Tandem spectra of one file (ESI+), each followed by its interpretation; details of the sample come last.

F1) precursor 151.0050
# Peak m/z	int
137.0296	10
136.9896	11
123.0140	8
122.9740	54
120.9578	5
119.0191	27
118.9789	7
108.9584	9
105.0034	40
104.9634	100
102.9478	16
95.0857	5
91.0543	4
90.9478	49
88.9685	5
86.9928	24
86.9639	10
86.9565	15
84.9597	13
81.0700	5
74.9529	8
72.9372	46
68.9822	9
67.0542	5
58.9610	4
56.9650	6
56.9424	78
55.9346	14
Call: Likely inorganic or metal-containing ion. Estimated probability 0.80. RT 8.3 min. Collision energy 60.

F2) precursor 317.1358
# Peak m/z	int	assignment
317.1367	100	precursor
261.0735	4	C12H14NaO5+ (loss of C4H8)
257.0161	1
245.0805	2
203.1042	1	C11H16NaO2+
123.0806	1	C8H11O+
113.0578	1	C4H10NaO2+
95.0849	1	C7H11+
91.0542	1	C7H7+
90.9767	1
84.9596	2
81.0698	1	C6H9+
59.9302	1
56.9648	2
Call: Ion formula probably C16H22NaO5+. Estimated probability 0.74. RT 8.3 min. Collision energy 60.

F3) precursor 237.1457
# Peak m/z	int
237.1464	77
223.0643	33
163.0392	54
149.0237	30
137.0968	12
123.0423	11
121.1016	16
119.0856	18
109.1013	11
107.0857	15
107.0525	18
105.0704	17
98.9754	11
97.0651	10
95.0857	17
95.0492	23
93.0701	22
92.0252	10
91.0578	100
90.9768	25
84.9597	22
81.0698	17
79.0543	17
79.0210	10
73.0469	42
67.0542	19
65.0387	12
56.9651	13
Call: Ion formula probably C12H22NaO3+. RT 8.3 min. Collision energy 60.

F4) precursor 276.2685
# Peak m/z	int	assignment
276.2691	36	precursor
184.2061	12	C12H26N+ (loss of C7H8)
91.0543	100	C7H7+
65.0386	6	C5H5+
58.0653	20	C3H8N+
Call: [M]+ of C19H34N; probably Benzyl-dimethyl-decylammonium, CCCCCCCCCC[N+](C)(C)Cc1ccccc1 or a near isomer. Estimated probability 0.76. RT 8.3 min. Collision energy 60.
Chance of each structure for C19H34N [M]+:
- Benzyl-dimethyl-decylammonium, CCCCCCCCCC[N+](C)(C)Cc1ccccc1 (76%)
- none of these (24%)

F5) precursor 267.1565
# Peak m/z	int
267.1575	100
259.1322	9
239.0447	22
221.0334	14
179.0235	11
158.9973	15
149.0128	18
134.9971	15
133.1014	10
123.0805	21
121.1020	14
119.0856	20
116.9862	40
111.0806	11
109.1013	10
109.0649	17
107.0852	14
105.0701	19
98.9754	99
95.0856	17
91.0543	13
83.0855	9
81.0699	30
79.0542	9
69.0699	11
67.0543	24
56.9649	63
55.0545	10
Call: Ion formula probably C13H24NaO4+. RT 8.3 min. Collision energy 60.

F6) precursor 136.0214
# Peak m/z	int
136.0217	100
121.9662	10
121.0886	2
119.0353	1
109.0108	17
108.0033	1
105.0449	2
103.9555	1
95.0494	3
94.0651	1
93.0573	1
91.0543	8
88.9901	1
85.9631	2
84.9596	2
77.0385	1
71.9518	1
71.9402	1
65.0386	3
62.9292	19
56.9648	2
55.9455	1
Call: Ion formula probably C7H6NS+. RT 8.3 min. Collision energy 60.

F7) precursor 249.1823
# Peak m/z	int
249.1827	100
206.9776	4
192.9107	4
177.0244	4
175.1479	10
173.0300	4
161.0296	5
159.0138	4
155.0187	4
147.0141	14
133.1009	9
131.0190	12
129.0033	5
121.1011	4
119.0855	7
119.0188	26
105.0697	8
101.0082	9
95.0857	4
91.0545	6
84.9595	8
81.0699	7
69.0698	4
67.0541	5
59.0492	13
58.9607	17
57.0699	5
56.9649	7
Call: Ion formula C14H26NaO2+; adduct and structure open. Another ion of the same compound would help confirm this. RT 8.3 min. Collision energy 60.

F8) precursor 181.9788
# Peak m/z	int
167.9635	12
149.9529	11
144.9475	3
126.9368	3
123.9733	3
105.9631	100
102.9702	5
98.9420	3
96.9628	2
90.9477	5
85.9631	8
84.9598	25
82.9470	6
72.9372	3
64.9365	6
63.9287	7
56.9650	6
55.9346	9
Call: Likely inorganic or metal-containing ion. Estimated probability 0.80. RT 8.4 min. Collision energy 60.

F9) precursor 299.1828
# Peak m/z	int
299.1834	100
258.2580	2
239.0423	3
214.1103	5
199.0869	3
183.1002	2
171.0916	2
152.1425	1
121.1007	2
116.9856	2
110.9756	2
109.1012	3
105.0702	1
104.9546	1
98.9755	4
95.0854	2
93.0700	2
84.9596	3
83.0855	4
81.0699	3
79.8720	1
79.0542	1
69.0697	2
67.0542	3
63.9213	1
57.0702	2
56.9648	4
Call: Small ions: 109.1012 C8H13+, 105.0702 C8H9+, 95.0854 C7H11+, 93.0700 C7H9+, 83.0855 C6H11+, 81.0699 C6H9+, 79.0542 C6H7+, 69.0697 C5H9+, 67.0542 C5H7+, 57.0702 C4H9+. Formula: undetermined. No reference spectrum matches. RT 8.4 min. Collision energy 60.

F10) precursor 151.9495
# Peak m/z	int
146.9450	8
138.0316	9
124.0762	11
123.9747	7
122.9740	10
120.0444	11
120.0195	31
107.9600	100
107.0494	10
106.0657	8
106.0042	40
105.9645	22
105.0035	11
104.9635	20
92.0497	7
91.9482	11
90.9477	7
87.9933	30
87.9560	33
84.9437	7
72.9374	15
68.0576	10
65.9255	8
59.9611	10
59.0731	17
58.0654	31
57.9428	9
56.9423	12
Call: Neutral losses: CO2 to 107.9600. Formula: undetermined. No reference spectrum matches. RT 8.4 min. Collision energy 60.

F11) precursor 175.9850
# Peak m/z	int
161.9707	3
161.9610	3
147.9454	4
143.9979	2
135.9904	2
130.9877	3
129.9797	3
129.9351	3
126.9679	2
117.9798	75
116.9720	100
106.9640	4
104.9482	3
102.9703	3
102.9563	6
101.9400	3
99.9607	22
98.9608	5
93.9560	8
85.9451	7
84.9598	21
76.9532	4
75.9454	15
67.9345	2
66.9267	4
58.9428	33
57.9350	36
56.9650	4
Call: Likely inorganic or metal-containing ion. Estimated probability 0.80. RT 8.4 min. Collision energy 60.

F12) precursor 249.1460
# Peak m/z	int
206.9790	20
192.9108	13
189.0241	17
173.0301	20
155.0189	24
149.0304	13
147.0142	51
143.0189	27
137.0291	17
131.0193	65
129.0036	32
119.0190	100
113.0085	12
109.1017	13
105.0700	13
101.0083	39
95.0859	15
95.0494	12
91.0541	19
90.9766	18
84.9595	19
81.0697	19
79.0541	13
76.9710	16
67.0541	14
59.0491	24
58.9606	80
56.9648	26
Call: Ion formula C13H22NaO3+; adduct and structure open. Another ion of the same compound would help confirm this. The spectrum may be mixed. RT 8.4 min. Collision energy 60.

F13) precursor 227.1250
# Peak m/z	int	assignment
227.1257	20	precursor
177.1280	8
153.1276	50	C10H17O+ (loss of H3NaO3)
151.1483	18
151.1121	16	C10H15O+ (loss of H5NaO3)
149.1327	47
135.1170	46	C10H15+ (loss of H5NaO4)
123.1171	12	C9H15+
121.1011	21	C9H13+
109.1013	31	C8H13+
109.0651	9	C7H9O+
107.0857	38	C8H11+
105.0703	10	C8H9+
105.0449	18
97.0649	74	C6H9O+
95.0856	51	C7H11+
95.0492	22	C6H7O+
93.0700	93	C7H9+
91.0543	36	C7H7+
90.9767	62
83.0855	18	C6H11+
83.0492	51	C5H7O+
81.0699	41	C6H9+
79.0543	100	C6H7+
69.0699	55	C5H9+
67.0543	44	C5H7+
57.0701	13	C4H9+
55.0545	25	C4H7+
Call: Ion formula probably C10H20NaO4+. The call may need more than this one scan. Estimated probability 0.76. The spectrum may be mixed. RT 8.5 min. Collision energy 60.

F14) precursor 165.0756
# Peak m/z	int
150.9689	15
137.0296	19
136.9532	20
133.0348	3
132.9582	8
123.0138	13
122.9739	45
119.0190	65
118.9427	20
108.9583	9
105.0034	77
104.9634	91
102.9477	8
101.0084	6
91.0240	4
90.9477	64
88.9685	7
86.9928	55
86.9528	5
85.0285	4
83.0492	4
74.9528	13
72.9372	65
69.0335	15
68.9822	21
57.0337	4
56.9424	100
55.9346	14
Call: C6H13O5+; most likely C6H12O5 as [M+H]+. No structure assigned. Some main peaks are unassigned, so the spectrum may be mixed. The spectrum may be mixed. RT 8.5 min. Collision energy 60.

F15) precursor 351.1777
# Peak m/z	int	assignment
351.1802	46	precursor
333.2043	22
137.0960	100	C9H13O+
133.1017	28	C10H13+
123.0806	38	C8H11O+
121.1014	22	C9H13+
113.0845	18
107.0855	27	C8H11+
105.0444	19
95.0860	24	C7H11+
91.0546	29	C7H7+
90.9768	19
76.0105	15
67.0543	25	C5H7+
57.0337	52	C3H5O+
Call: Ion formula probably C17H28NaO6+. The call may need more than this one scan. Estimated probability 0.76. RT 8.5 min. Collision energy 60.

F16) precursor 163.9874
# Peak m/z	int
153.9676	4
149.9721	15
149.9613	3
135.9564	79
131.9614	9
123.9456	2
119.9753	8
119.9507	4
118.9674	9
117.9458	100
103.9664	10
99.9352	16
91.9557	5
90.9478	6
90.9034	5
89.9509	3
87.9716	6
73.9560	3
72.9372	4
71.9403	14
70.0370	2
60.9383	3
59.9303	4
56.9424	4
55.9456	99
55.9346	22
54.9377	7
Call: Likely inorganic or metal-containing ion. Estimated probability 0.80. RT 8.5 min. Collision energy 60.

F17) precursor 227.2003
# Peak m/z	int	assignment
191.1805	13	C14H23+ (loss of 2 H2O)
153.1275	25	C10H17O+ (loss of C4H10O)
151.1483	19	C11H19+ (loss of C3H8O2)
151.1119	7
149.1327	33	C11H17+ (loss of C3H10O2)
135.1168	33
123.1170	22	C9H15+
123.0805	7	C8H11O+
121.1013	21	C9H13+
109.1014	34	C8H13+
107.0858	31	C8H11+
105.0702	10	C8H9+
105.0448	12
97.0650	28	C6H9O+
95.0855	39	C7H11+
95.0493	13	C6H7O+
93.0700	56	C7H9+
91.0543	25	C7H7+
90.9767	100
85.0648	7	C5H9O+
83.0856	14	C6H11+
83.0492	19	C5H7O+
81.0700	36	C6H9+
79.0543	64	C6H7+
69.0700	48	C5H9+
67.0543	34	C5H7+
57.0701	13	C4H9+
55.0544	20	C4H7+
Call: C14H27O2+; most likely C14H26O2 as [M+H]+. No structure assigned. Estimated probability 0.92. The spectrum may be mixed. RT 8.5 min. Collision energy 60.

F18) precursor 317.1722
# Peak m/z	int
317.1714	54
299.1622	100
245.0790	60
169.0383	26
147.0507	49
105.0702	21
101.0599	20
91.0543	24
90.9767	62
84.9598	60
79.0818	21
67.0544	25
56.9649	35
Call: Neutral losses: H2O to 299.1622. Small ions: 105.0702 C8H9+, 101.0599 C5H9O2+, 91.0543 C7H7+, 67.0544 C5H7+. Possible markers: 91.0543 (benzyl or tropylium). Formula: undetermined. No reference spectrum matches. RT 8.5 min. Collision energy 60.

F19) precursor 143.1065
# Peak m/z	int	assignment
143.1069	27	precursor
128.9338	5
125.0234	19
118.9676	5
115.1119	4	C7H15O+ (loss of CO)
106.0042	5
101.0598	11	C5H9O2+ (loss of C3H6)
100.9391	4
98.9597	10
97.1013	64	C7H13+ (loss of CH2O2)
97.0286	13
87.9939	4
87.0805	3
85.0648	9	C5H9O+ (loss of C3H6O)
84.9439	11
83.0855	9	C6H11+ (loss of C2H4O2)
83.0491	9	C5H7O+ (loss of C3H8O)
73.0649	24	C4H9O+ (loss of C4H6O)
71.0856	12	C5H11+ (loss of C3H4O2)
69.0700	15	C5H9+ (loss of C3H6O2)
69.0335	6	C4H5O+ (loss of C4H10O)
67.0542	4	C5H7+ (loss of C3H8O2)
66.9334	3
65.9256	11
59.0493	100	C3H7O+ (loss of C5H8O)
57.0700	11	C4H9+ (loss of C4H6O2)
55.0545	36	C4H7+ (loss of C4H8O2)
55.0181	3
Call: C8H15O2+; most likely C8H14O2 as [M+H]+. No structure assigned. Estimated probability 0.72. The spectrum may be mixed. RT 8.5 min. Collision energy 60.

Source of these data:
Source: Cormus domestica
Mass spectrometer: Thermo Q Exactive Orbitrap
Preparation in this study: Freeze-dried fruit extracted with cold ethanol:water (4:1), sonicated, centrifuged. UPLC BEH C18, water/methanol with 0.1% formic acid gradient, Q Exactive Orbitrap positive mode, Compound Discoverer processing.
Sample: extract: ethanol:water 4:1; time: T3 (ripening stage 3); method: positive mode, data-dependent top5 MS2; material: fruit; chromatography: Reversed phase; ACQUITY UPLC BEH C18 (100 x 2.1mm,1.7um)
Title: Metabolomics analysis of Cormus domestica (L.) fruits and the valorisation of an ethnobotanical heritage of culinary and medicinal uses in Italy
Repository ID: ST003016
